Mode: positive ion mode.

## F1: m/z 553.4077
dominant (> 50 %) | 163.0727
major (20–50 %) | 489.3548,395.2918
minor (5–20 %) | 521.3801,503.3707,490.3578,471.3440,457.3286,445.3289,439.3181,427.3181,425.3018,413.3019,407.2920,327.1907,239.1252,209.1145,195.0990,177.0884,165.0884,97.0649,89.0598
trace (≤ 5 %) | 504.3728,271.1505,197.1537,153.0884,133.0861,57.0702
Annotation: Fragments with one fitting formula: 97.0649 C6H9O+, 89.0598 C4H9O2+. No confident formula. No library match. RT 8.4 min.

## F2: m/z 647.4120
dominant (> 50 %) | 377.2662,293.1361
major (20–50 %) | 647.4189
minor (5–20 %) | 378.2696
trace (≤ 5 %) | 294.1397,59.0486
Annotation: Ion formula probably C31H56N6NaO7+. This ion alone may not settle the call. (p = 0.55). RT 8.7 min.

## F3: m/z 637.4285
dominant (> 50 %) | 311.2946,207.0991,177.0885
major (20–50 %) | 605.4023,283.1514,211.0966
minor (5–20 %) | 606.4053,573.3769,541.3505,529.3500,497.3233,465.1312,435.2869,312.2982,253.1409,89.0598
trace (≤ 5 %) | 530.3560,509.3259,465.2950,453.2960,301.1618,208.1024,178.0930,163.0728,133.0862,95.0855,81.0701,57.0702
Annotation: Mass differences fit CH4O to 605.4023. Fragments with one fitting formula: 89.0598 C4H9O2+. No confident formula. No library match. RT 9.0 min.

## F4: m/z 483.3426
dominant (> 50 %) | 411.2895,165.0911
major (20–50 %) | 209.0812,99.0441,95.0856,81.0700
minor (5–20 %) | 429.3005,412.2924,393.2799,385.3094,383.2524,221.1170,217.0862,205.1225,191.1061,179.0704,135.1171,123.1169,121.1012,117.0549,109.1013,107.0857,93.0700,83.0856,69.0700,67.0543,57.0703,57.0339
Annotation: Ion formula probably C26H47N2O6+. (p = 0.59). RT 9.1 min.
Fragment ions: 221.1170 = C13H17O3+ | 217.0862 = C13H13O3+ | 209.0812 = C11H13O4+ | 205.1225 = C13H17O2+ | 191.1061 = C12H15O2+ | 179.0704 = C10H11O3+ | 165.0911 = C10H13O2+ | 135.1171 = C10H15+ | 123.1169 = C9H15+ | 121.1012 = C9H13+ | 117.0549 = C5H9O3+ | 109.1013 = C8H13+ | 107.0857 = C8H11+ | 99.0441 = C5H7O2+ | 95.0856 = C7H11+ | 93.0700 = C7H9+ | 83.0856 = C6H11+ | 81.0700 = C6H9+ | 69.0700 = C5H9+ | 67.0543 = C5H7+ | 57.0703 = C4H9+ | 57.0339 = C3H5O+

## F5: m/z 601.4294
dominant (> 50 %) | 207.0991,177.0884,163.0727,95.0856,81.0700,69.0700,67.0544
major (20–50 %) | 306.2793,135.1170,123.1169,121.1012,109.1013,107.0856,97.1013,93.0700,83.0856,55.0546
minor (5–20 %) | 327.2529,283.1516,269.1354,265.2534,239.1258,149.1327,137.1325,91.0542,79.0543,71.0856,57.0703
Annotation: Fragments with one fitting formula: 149.1327 C11H17+, 137.1325 C10H17+, 135.1170 C10H15+, 123.1169 C9H15+, 121.1012 C9H13+, 109.1013 C8H13+, 107.0856 C8H11+, 97.1013 C7H13+, 95.0856 C7H11+, 93.0700 C7H9+, 91.0542 C7H7+, 83.0856 C6H11+, 81.0700 C6H9+, 79.0543 C6H7+, 71.0856 C5H11+, 69.0700 C5H9+, 67.0544 C5H7+, 57.0703 C4H9+, 55.0546 C4H7+. No confident formula. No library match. RT 9.6 min.

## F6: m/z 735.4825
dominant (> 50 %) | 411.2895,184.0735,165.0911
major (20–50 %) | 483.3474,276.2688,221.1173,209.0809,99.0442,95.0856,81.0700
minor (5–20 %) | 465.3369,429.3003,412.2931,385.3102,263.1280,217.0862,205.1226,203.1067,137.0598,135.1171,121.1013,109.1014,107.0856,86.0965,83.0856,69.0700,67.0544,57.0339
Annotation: Tentative formulas, best first: C45H67O8+, score 0.61. If right, neutral C45H66O8, [M+H]+. Assuming C45H67O8+: assigned ions: 483.3474 C31H47O4+, 465.3369 C31H45O3+, 429.3003 C27H41O4+, 411.2895 C27H39O3+, 385.3102 C26H41O2+, 263.1280 C15H19O4+, 221.1173 C13H17O3+, 217.0862 C13H13O3+, 209.0809 C11H13O4+, 205.1226 C13H17O2+, 203.1067 C13H15O2+, 165.0911 C10H13O2+, 137.0598 C8H9O2+, 135.1171 C10H15+, 121.1013 C9H13+, 109.1014 C8H13+, 107.0856 C8H11+, 99.0442 C5H7O2+, 95.0856 C7H11+, 83.0856 C6H11+, 81.0700 C6H9+, 69.0700 C5H9+, 67.0544 C5H7+, 57.0339 C3H5O+. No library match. RT 9.7 min.

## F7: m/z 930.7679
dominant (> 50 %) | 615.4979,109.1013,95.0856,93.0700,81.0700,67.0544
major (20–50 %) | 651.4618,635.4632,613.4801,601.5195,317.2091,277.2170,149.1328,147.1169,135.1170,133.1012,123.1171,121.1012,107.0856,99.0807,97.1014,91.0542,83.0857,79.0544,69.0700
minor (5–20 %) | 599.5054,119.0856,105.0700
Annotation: Ion formula probably C57H102NO8+. RT 9.9 min.

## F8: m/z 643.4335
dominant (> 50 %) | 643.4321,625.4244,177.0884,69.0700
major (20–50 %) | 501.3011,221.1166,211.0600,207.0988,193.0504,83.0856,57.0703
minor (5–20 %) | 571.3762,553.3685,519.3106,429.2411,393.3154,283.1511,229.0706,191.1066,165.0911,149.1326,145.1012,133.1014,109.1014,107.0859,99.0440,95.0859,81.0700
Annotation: Mass differences fit H2O to 625.4244. Fragments with one fitting formula: 165.0911 C10H13O2+, 149.1326 C11H17+, 145.1012 C11H13+, 133.1014 C10H13+, 109.1014 C8H13+, 107.0859 C8H11+, 99.0440 C5H7O2+, 95.0859 C7H11+, 83.0856 C6H11+, 81.0700 C6H9+, 69.0700 C5H9+, 57.0703 C4H9+. Tentative formulas, best first: C40H60NaO5+, score 0.16. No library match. RT 10.1 min.

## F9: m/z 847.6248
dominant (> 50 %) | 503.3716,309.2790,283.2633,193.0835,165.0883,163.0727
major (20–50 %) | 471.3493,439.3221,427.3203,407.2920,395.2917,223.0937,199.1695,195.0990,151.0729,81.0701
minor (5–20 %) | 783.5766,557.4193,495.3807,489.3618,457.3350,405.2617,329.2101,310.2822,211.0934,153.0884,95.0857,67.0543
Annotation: Fragments with one fitting formula: 95.0857 C7H11+, 81.0701 C6H9+, 67.0543 C5H7+. No confident formula. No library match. RT 10.3 min.

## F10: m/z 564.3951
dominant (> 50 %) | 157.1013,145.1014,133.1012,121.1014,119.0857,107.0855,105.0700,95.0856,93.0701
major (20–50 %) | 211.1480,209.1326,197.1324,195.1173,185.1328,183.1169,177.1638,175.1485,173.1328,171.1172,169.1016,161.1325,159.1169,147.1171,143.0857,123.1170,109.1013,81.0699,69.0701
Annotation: Fragments with one fitting formula: 173.1328 C13H17+, 171.1172 C13H15+, 169.1016 C13H13+, 161.1325 C12H17+, 159.1169 C12H15+, 157.1013 C12H13+, 147.1171 C11H15+, 145.1014 C11H13+, 143.0857 C11H11+, 133.1012 C10H13+, 123.1170 C9H15+, 121.1014 C9H13+, 119.0857 C9H11+, 109.1013 C8H13+, 107.0855 C8H11+, 105.0700 C8H9+, 95.0856 C7H11+, 93.0701 C7H9+, 81.0699 C6H9+, 69.0701 C5H9+. Tentative formulas, best first: C38H50N3O+, score 0.15. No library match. RT 10.4 min.

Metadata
Organism or sample type: Alternaria
Instrument: Q Exactive
Time: 3 weeks
Material: fungal culture extract
Method: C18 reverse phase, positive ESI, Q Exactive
Extract: ethyl acetate
Title: Chemical and Genetic Fungal Diversity
Keywords: LCMS, ALTERNARIA
Repository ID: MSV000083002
